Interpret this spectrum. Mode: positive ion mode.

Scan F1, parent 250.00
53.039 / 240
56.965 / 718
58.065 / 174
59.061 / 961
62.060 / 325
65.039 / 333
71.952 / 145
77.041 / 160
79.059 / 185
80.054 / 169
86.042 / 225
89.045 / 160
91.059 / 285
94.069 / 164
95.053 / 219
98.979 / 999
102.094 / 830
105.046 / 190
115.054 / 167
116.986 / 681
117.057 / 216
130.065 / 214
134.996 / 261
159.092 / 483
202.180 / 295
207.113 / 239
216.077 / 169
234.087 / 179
Reads as inorganic or metal-containing ion. This scan alone may not settle the call. Retention 357 s.

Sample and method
Instrument: Q Exactive HF-X
Study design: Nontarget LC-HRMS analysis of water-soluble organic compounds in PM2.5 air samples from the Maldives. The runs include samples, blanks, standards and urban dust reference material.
Material: urban dust reference material
Run type: standard
Extract: water (water-soluble organic compounds)
Title: MCOH LC-Orbitrap HRMS ESI+ WSOC Dataset
